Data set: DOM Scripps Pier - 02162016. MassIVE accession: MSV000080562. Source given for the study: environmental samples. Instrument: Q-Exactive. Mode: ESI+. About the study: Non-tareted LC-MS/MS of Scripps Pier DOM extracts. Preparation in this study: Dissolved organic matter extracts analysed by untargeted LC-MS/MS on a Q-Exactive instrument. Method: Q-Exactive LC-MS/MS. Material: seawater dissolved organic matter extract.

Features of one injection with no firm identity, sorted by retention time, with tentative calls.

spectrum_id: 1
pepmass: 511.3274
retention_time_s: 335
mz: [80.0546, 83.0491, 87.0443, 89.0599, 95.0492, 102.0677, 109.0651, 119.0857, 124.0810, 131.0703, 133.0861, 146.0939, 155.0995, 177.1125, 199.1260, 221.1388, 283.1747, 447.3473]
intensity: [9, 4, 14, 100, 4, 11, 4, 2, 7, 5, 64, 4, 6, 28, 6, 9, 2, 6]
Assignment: Tentative formulas, best first: C28H47O8+, score 0.63. If right, neutral C28H46O8, [M+H]+. Under C28H47O8+: fragment formulas: 131.0703 C6H11O3+, 109.0651 C7H9O+, 87.0443 C4H7O2+.

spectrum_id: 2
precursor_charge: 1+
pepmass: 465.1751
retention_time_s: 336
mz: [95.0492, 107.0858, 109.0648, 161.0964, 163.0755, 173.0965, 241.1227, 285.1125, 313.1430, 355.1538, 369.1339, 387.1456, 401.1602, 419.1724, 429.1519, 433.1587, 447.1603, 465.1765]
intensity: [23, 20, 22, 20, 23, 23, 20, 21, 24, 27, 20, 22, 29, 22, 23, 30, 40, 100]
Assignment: Ion formula probably C23H29O10+. Estimated probability 0.81.
Peak formulas, by exact mass: m/z 465.1765 precursor; m/z 419.1724 C22H27O8+ (loss of CH2O2); m/z 401.1602 C22H25O7+ (loss of CH2O2 + H2O); m/z 387.1456 C21H23O7+ (loss of C2H6O3); m/z 369.1339 C21H21O6+ (loss of C2H8O4); m/z 355.1538 C21H23O5+; m/z 313.1430 C19H21O4+; m/z 285.1125 C17H17O4+; m/z 241.1227 C16H17O2+; m/z 173.0965 C12H13O+; m/z 163.0755 C10H11O2+; m/z 161.0964 C11H13O+; m/z 109.0648 C7H9O+; m/z 107.0858 C8H11+; m/z 95.0492 C6H7O+

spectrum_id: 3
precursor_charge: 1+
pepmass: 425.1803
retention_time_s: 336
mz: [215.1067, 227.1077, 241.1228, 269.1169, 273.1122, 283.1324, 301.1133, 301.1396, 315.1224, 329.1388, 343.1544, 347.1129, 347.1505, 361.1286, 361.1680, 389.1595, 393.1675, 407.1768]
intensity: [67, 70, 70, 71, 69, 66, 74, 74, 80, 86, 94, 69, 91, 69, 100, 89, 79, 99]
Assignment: Ion formula probably C21H29O9+. Estimated probability 0.59.
Peak formulas, by exact mass: m/z 389.1595 C21H25O7+ (loss of 2 H2O); m/z 361.1286 C19H21O7+ (loss of C2H8O2); m/z 347.1505 C19H23O6+ (loss of C2H6O3); m/z 347.1129 C18H19O7+ (loss of C3H10O2); m/z 343.1544 C20H23O5+ (loss of CH6O4); m/z 329.1388 C19H21O5+ (loss of C2H8O4); m/z 315.1224 C18H19O5+; m/z 283.1324 C18H19O3+; m/z 273.1122 C16H17O4+; m/z 241.1228 C16H17O2+; m/z 227.1077 C15H15O2+; m/z 215.1067 C14H15O2+

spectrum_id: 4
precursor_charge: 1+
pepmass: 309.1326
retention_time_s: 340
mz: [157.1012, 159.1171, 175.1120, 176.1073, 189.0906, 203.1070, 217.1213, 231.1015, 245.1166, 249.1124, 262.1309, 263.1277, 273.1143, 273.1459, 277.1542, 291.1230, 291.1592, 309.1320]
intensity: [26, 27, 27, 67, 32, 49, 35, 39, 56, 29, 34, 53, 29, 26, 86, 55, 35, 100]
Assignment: Likely formula C16H20O6 ([M+H]+, ion C16H21O6+). Estimated probability 0.72.
Peak formulas, by exact mass: m/z 309.1320 precursor; m/z 291.1230 C16H19O5+ (loss of H2O); m/z 263.1277 C15H19O4+ (loss of CH2O2); m/z 249.1124 C14H17O4+ (loss of C2H4O2); m/z 245.1166 C15H17O3+ (loss of CH2O2 + H2O); m/z 231.1015 C14H15O3+ (loss of C2H6O3); m/z 203.1070 C13H15O2+; m/z 189.0906 C12H13O2+; m/z 175.1120 C12H15O+; m/z 159.1171 C12H15+; m/z 157.1012 C12H13+

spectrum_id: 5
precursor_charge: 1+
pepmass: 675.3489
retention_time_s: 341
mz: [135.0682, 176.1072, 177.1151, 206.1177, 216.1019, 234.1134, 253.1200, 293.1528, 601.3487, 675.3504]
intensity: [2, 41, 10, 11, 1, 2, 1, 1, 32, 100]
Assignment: Tentative formulas, best first: C35H51N2O11+, score 0.16. Mass differences fit C2H2O3 to 601.3487.

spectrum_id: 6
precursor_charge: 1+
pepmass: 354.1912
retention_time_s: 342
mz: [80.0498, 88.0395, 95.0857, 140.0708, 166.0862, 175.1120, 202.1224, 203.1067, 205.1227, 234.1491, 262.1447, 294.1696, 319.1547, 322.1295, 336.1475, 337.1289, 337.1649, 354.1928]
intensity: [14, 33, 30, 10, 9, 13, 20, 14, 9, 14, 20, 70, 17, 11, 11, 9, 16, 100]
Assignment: Likely formula C18H27NO6 ([M+H]+, ion C18H28NO6+). Class: Carboxylic acids and derivatives. Estimated probability 0.83.
Structure candidates for C18H27NO6 [M+H]+, most likely first: COC(=O)CC1C(C(C)=CC=CC(C)C(=O)OC)CNC1C(=O)OC (in silico) (20%); something else (80%)
Peak formulas, by exact mass: m/z 354.1928 precursor; m/z 337.1649 C18H25O6+ (loss of NH3); m/z 319.1547 C18H23O5+ (loss of H2O + NH3); m/z 294.1696 C16H24NO4+ (loss of C2H4O2); m/z 262.1447 C15H20NO3+ (loss of C3H8O3); m/z 234.1491 C14H20NO2+; m/z 205.1227 C13H17O2+; m/z 203.1067 C13H15O2+; m/z 202.1224 C13H16NO+; m/z 175.1120 C12H15O+; m/z 166.0862 C9H12NO2+; m/z 140.0708 C7H10NO2+; m/z 95.0857 C7H11+; m/z 88.0395 C3H6NO2+; m/z 80.0498 C5H6N+

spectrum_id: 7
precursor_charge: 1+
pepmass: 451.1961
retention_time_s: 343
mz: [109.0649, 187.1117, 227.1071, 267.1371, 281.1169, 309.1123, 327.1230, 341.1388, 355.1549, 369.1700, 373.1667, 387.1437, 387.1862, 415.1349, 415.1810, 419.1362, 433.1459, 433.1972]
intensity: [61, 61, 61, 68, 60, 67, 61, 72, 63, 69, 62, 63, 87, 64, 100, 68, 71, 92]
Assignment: Ion formula probably C23H31O9+. Estimated probability 0.54.
Peak formulas, by exact mass: m/z 387.1437 C21H23O7+ (loss of C2H8O2); m/z 373.1667 C21H25O6+ (loss of C2H6O3); m/z 369.1700 C22H25O5+ (loss of CH6O4); m/z 355.1549 C21H23O5+ (loss of C2H8O4); m/z 341.1388 C20H21O5+; m/z 227.1071 C15H15O2+; m/z 187.1117 C13H15O+; m/z 109.0649 C7H9O+

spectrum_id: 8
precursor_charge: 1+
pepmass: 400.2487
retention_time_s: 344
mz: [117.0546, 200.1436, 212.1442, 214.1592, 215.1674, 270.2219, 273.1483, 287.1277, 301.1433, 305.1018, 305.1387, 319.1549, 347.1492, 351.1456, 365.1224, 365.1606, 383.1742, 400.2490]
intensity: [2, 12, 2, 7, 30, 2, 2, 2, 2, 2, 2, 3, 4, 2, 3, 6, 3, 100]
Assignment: Ion formula probably C24H34NO4+. Estimated probability 0.90.
Peak formulas, by exact mass: m/z 400.2490 precursor; m/z 301.1433 C18H21O4+ (loss of C6H13N); m/z 287.1277 C17H19O4+; m/z 273.1483 C17H21O3+; m/z 270.2219 C19H28N+; m/z 215.1674 C15H21N+•; m/z 214.1592 C15H20N+; m/z 212.1442 C15H18N+; m/z 200.1436 C14H18N+; m/z 117.0546 C5H9O3+

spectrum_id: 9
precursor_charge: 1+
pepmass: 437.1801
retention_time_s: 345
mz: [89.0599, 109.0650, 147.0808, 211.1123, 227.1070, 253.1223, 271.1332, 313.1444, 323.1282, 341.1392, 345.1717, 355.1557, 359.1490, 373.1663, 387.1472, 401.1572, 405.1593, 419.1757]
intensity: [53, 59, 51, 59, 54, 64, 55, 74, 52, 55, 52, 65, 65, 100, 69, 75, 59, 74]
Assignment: Ion formula probably C22H29O9+. Class: Prenol lipids. Estimated probability 0.59.
Structure candidates for C22H28O9 [M+H]+, most likely first: holocanthone, CC(=O)OC1C(=O)OC2CC3C(C)=CC(=O)C(O)C3(C)C3C4(O)OCC23C1C(C)C4O (29%); something else (71%)
Peak formulas, by exact mass: m/z 373.1663 C21H25O6+ (loss of CH2O2 + H2O); m/z 359.1490 C20H23O6+ (loss of C2H6O3); m/z 355.1557 C21H23O5+ (loss of CH6O4); m/z 345.1717 C20H25O5+ (loss of C2H4O4); m/z 341.1392 C20H21O5+ (loss of C2H8O4); m/z 323.1282 C20H19O4+; m/z 313.1444 C19H21O4+; m/z 271.1332 C17H19O3+; m/z 253.1223 C17H17O2+; m/z 227.1070 C15H15O2+; m/z 211.1123 C15H15O+; m/z 147.0808 C10H11O+; m/z 109.0650 C7H9O+; m/z 89.0599 C4H9O2+

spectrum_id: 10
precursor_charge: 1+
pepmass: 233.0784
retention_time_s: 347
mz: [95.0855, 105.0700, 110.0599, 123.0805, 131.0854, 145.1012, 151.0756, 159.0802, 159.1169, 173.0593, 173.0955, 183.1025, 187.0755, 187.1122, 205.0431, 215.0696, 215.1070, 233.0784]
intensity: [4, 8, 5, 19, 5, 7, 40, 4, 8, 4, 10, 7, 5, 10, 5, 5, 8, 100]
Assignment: Likely formula C11H14O4 ([M+Na]+, ion C11H14NaO4+). Estimated probability 0.76.
Peak formulas, by exact mass: m/z 233.0784 precursor; m/z 173.0593 C11H9O2+ (loss of H5NaO2); m/z 159.0802 C11H11O+ (loss of H3NaO3); m/z 151.0756 C9H11O2+ (loss of C2H3NaO2); m/z 131.0854 C10H11+; m/z 123.0805 C8H11O+; m/z 105.0700 C8H9+; m/z 95.0855 C7H11+

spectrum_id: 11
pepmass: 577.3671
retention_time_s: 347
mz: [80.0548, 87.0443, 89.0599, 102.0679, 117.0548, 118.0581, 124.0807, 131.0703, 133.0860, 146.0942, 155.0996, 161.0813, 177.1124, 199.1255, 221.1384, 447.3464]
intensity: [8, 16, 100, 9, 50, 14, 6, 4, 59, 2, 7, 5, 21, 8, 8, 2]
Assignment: Fragments with one fitting formula: 161.0813 C7H13O4+, 133.0860 C6H13O3+, 117.0548 C5H9O3+, 89.0599 C4H9O2+, 87.0443 C4H7O2+. Often a marker: 133.0860 (polyethylene glycol unit), 89.0599 (polyethylene glycol unit); isomers are possible.

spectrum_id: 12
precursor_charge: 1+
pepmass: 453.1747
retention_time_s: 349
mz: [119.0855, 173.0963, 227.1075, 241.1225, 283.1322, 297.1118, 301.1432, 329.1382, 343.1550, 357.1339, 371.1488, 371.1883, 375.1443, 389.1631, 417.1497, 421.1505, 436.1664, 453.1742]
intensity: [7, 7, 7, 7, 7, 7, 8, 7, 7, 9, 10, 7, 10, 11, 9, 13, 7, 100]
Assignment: Ion formula probably C22H29O10+. Estimated probability 0.57.
Peak formulas, by exact mass: m/z 453.1742 precursor; m/z 421.1505 C21H25O9+ (loss of CH4O); m/z 375.1443 C20H23O7+ (loss of C2H6O3); m/z 371.1488 C21H23O6+ (loss of CH6O4); m/z 357.1339 C20H21O6+ (loss of C2H8O4); m/z 343.1550 C20H23O5+; m/z 329.1382 C19H21O5+; m/z 301.1432 C18H21O4+; m/z 283.1322 C18H19O3+; m/z 241.1225 C16H17O2+; m/z 227.1075 C15H15O2+; m/z 173.0963 C12H13O+; m/z 119.0855 C9H11+

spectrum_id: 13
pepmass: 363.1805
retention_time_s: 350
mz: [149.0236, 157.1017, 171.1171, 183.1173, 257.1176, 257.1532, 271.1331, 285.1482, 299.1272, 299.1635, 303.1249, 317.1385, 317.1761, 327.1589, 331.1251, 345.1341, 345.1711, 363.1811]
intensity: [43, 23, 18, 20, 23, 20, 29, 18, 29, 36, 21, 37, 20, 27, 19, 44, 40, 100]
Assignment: Likely formula C20H26O6 ([M+H]+, ion C20H27O6+). Estimated probability 0.83.
Peak formulas, by exact mass: m/z 363.1811 precursor; m/z 345.1711 C20H25O5+ (loss of H2O); m/z 327.1589 C20H23O4+ (loss of 2 H2O); m/z 317.1761 C19H25O4+ (loss of CH2O2); m/z 317.1385 C18H21O5+ (loss of C2H6O); m/z 299.1635 C19H23O3+ (loss of CH2O2 + H2O); m/z 299.1272 C18H19O4+ (loss of C2H8O2); m/z 285.1482 C18H21O3+ (loss of C2H6O3); m/z 271.1331 C17H19O3+ (loss of C3H8O3); m/z 257.1532 C17H21O2+; m/z 257.1176 C16H17O3+; m/z 183.1173 C14H15+; m/z 171.1171 C13H15+; m/z 157.1017 C12H13+; m/z 149.0236 C8H5O3+

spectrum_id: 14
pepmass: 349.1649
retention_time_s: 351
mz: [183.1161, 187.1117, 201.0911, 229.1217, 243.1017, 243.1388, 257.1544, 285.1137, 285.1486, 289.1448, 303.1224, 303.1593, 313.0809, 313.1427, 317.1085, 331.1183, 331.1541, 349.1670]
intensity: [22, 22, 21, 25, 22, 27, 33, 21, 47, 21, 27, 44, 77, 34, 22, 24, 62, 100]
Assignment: Likely formula C19H24O6 ([M+H]+, ion C19H25O6+). Estimated probability 0.88.
Peak formulas, by exact mass: m/z 349.1670 precursor; m/z 331.1541 C19H23O5+ (loss of H2O); m/z 313.1427 C19H21O4+ (loss of 2 H2O); m/z 303.1593 C18H23O4+ (loss of CH2O2); m/z 303.1224 C17H19O5+ (loss of C2H6O); m/z 289.1448 C17H21O4+ (loss of C2H4O2); m/z 285.1486 C18H21O3+ (loss of CH2O2 + H2O); m/z 285.1137 C17H17O4+ (loss of C2H8O2); m/z 257.1544 C17H21O2+ (loss of C2H4O4); m/z 243.1388 C16H19O2+; m/z 243.1017 C15H15O3+; m/z 229.1217 C15H17O2+; m/z 201.0911 C13H13O2+; m/z 187.1117 C13H15O+

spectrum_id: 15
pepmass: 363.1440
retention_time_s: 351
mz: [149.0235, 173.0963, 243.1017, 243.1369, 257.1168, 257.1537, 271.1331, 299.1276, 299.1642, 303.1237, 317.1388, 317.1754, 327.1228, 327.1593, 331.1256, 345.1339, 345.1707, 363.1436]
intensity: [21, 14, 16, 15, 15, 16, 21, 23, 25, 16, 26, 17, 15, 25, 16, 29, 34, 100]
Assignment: Likely formula C19H22O7 ([M+H]+, ion C19H23O7+). Estimated probability 0.89.
Peak formulas, by exact mass: m/z 363.1436 precursor; m/z 345.1339 C19H21O6+ (loss of H2O); m/z 327.1228 C19H19O5+ (loss of 2 H2O); m/z 317.1388 C18H21O5+ (loss of CH2O2); m/z 303.1237 C17H19O5+ (loss of C2H4O2); m/z 299.1276 C18H19O4+ (loss of CH2O2 + H2O); m/z 271.1331 C17H19O3+ (loss of C2H4O4); m/z 257.1537 C17H21O2+; m/z 257.1168 C16H17O3+; m/z 243.1017 C15H15O3+; m/z 173.0963 C12H13O+; m/z 149.0235 C8H5O3+

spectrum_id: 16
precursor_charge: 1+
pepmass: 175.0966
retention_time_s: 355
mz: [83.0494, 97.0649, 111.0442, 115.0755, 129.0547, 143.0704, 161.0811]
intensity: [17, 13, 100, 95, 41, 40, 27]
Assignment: Likely Dimethyl adipate, COC(=O)CCCCC(=O)OC (C8H14O4, [M+H]+). Class: Fatty Acyls. Estimated probability 0.75.
Structure candidates for C8H14O4 [M+H]+, most likely first: Dimethyl adipate, COC(=O)CCCCC(=O)OC (75%); something else (25%)
Peak formulas, by exact mass: m/z 161.0811 C7H13O4+ (loss of CH2); m/z 143.0704 C7H11O3+ (loss of CH4O); m/z 129.0547 C6H9O3+ (loss of C2H6O); m/z 115.0755 C6H11O2+ from *CCCCC(=O)OC; m/z 111.0442 C6H7O2+ (loss of C2H8O2); m/z 97.0649 C6H9O+ (loss of C2H6O3); m/z 83.0494 C5H7O+ (loss of C3H8O3)

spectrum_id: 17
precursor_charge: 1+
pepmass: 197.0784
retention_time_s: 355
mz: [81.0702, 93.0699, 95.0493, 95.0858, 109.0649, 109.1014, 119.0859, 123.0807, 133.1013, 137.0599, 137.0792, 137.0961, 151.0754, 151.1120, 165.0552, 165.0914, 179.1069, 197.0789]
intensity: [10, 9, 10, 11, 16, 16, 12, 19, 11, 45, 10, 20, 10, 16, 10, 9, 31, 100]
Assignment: Likely Dimethyl adipate, COC(=O)CCCCC(=O)OC (C8H14O4, [M+Na]+). Class: Fatty Acyls. This ion alone may not settle the call. Estimated probability 0.72.
Peak formulas, by exact mass: m/z 197.0789 precursor; m/z 137.0599 C8H9O2+ (loss of H5NaO2); m/z 123.0807 C8H11O+ (loss of H3NaO3); m/z 109.0649 C7H9O+ (loss of CH5NaO3); m/z 95.0858 C7H11+; m/z 95.0493 C6H7O+; m/z 93.0699 C7H9+; m/z 81.0702 C6H9+

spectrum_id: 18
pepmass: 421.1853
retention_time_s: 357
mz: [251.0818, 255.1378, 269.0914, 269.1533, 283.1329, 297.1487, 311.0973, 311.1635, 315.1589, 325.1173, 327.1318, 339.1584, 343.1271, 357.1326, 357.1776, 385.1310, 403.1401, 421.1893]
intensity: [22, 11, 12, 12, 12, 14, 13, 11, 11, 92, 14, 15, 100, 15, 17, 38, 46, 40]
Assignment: The ion is C22H29O8+. This scan alone may not settle the call. Much of the strong signal is not assigned to this ion.

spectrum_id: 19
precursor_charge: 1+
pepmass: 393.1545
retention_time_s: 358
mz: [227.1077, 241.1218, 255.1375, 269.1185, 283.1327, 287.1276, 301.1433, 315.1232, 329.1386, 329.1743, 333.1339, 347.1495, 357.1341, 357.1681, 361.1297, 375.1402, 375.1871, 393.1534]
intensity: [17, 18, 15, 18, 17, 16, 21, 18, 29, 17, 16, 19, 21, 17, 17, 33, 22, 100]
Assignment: Likely formula C20H24O8 ([M+H]+, ion C20H25O8+). Estimated probability 0.87.
Peak formulas, by exact mass: m/z 393.1534 precursor; m/z 361.1297 C19H21O7+ (loss of CH4O); m/z 357.1341 C20H21O6+ (loss of 2 H2O); m/z 347.1495 C19H23O6+ (loss of CH2O2); m/z 333.1339 C18H21O6+ (loss of C2H4O2); m/z 329.1386 C19H21O5+ (loss of CH2O2 + H2O); m/z 315.1232 C18H19O5+ (loss of C2H6O3); m/z 301.1433 C18H21O4+ (loss of C2H4O4); m/z 287.1276 C17H19O4+; m/z 283.1327 C18H19O3+; m/z 269.1185 C17H17O3+; m/z 255.1375 C17H19O2+; m/z 241.1218 C16H17O2+; m/z 227.1077 C15H15O2+

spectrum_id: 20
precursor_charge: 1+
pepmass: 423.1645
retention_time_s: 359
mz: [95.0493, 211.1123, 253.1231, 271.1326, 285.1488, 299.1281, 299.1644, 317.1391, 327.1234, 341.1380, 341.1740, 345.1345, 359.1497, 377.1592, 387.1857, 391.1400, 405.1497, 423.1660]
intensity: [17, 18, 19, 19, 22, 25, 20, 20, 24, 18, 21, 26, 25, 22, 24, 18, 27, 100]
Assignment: Ion formula probably C21H27O9+. This scan alone may not settle the call. Estimated probability 0.76.
Peak formulas, by exact mass: m/z 423.1660 precursor; m/z 391.1400 C20H23O8+ (loss of CH4O); m/z 377.1592 C20H25O7+ (loss of CH2O2); m/z 359.1497 C20H23O6+ (loss of CH2O2 + H2O); m/z 345.1345 C19H21O6+ (loss of C2H6O3); m/z 341.1380 C20H21O5+ (loss of CH6O4); m/z 327.1234 C19H19O5+ (loss of C2H8O4); m/z 317.1391 C18H21O5+; m/z 299.1644 C19H23O3+; m/z 299.1281 C18H19O4+; m/z 285.1488 C18H21O3+; m/z 271.1326 C17H19O3+; m/z 253.1231 C17H17O2+; m/z 211.1123 C15H15O+; m/z 95.0493 C6H7O+

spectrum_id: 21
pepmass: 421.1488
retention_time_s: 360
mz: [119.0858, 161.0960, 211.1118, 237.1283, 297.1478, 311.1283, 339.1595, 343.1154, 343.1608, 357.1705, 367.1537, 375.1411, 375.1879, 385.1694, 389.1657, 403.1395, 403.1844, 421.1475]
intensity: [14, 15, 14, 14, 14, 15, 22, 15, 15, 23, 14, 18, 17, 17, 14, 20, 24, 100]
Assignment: Ion formula probably C21H25O9+. The call may need more than this one scan. Estimated probability 0.55.
Peak formulas, by exact mass: m/z 421.1475 precursor; m/z 403.1395 C21H23O8+ (loss of H2O); m/z 311.1283 C19H19O4+; m/z 297.1478 C19H21O3+; m/z 237.1283 C17H17O+; m/z 211.1118 C15H15O+; m/z 161.0960 C11H13O+; m/z 119.0858 C9H11+

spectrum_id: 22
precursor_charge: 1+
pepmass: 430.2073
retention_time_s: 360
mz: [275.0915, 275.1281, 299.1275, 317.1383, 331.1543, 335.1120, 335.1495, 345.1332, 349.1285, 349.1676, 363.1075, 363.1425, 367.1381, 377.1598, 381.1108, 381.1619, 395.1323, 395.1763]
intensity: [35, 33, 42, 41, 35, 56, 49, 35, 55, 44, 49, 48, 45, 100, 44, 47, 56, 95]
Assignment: Likely formula C20H28O9 ([M+NH4]+, ion C20H32NO9+). This scan alone may not settle the call. Estimated probability 0.92.
Peak formulas, by exact mass: m/z 377.1598 C20H25O7+ (loss of 2 H2O + NH3); m/z 367.1381 C18H23O8+ (loss of C2H9NO); m/z 349.1285 C18H21O7+ (loss of C2H11NO2); m/z 345.1332 C19H21O6+ (loss of CH11NO3); m/z 335.1495 C18H23O6+ (loss of C2H9NO3); m/z 335.1120 C17H19O7+ (loss of C3H13NO2); m/z 331.1543 C19H23O5+ (loss of CH9NO4); m/z 317.1383 C18H21O5+; m/z 299.1275 C18H19O4+

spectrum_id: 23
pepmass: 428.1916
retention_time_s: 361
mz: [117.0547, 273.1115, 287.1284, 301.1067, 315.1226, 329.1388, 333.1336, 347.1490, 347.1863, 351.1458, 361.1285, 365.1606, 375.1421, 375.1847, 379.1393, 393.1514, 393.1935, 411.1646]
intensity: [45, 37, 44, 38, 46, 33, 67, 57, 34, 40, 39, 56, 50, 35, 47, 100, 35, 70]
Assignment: Likely formula C20H26O9 ([M+NH4]+, ion C20H30NO9+). Estimated probability 0.95.
Peak formulas, by exact mass: m/z 411.1646 C20H27O9+ (loss of NH3); m/z 379.1393 C19H23O8+ (loss of CH7NO); m/z 365.1606 C19H25O7+ (loss of CH5NO2); m/z 361.1285 C19H21O7+ (loss of CH9NO2); m/z 351.1458 C18H23O7+ (loss of C2H7NO2); m/z 347.1490 C19H23O6+ (loss of CH7NO3); m/z 333.1336 C18H21O6+ (loss of C2H9NO3); m/z 329.1388 C19H21O5+ (loss of CH9NO4); m/z 315.1226 C18H19O5+; m/z 301.1067 C17H17O5+; m/z 287.1284 C17H19O4+; m/z 117.0547 C5H9O3+

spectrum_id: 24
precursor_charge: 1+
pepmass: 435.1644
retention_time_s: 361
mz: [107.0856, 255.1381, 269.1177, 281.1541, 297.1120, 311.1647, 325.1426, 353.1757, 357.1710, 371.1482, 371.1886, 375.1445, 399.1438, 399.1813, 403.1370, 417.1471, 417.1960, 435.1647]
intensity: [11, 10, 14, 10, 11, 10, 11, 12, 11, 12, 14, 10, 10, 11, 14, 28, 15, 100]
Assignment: Likely formula C22H26O9 ([M+H]+, ion C22H27O9+). This scan alone may not settle the call. Estimated probability 0.82.
Peak formulas, by exact mass: m/z 435.1647 precursor; m/z 399.1438 C22H23O7+ (loss of 2 H2O); m/z 375.1445 C20H23O7+ (loss of C2H4O2); m/z 371.1482 C21H23O6+ (loss of CH2O2 + H2O); m/z 357.1710 C21H25O5+ (loss of CH2O4); m/z 325.1426 C20H21O4+; m/z 311.1647 C20H23O3+; m/z 297.1120 C18H17O4+; m/z 281.1541 C19H21O2+; m/z 269.1177 C17H17O3+; m/z 255.1381 C17H19O2+; m/z 107.0856 C8H11+

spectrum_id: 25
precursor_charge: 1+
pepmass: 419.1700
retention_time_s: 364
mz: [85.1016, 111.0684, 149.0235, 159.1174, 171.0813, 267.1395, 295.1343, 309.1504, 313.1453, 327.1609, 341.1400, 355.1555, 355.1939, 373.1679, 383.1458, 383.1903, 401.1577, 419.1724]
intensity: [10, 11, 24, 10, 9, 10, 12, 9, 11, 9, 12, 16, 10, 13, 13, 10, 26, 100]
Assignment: The ion is C22H27O8+. Estimated probability 0.98.
Peak formulas, by exact mass: m/z 419.1724 precursor; m/z 355.1555 C21H23O5+ (loss of CH2O2 + H2O); m/z 341.1400 C20H21O5+ (loss of C2H6O3); m/z 327.1609 C20H23O4+ (loss of C2H4O4); m/z 313.1453 C19H21O4+; m/z 309.1504 C20H21O3+; m/z 295.1343 C19H19O3+; m/z 267.1395 C18H19O2+; m/z 171.0813 C12H11O+; m/z 159.1174 C12H15+; m/z 149.0235 C8H5O3+; m/z 85.1016 C6H13+
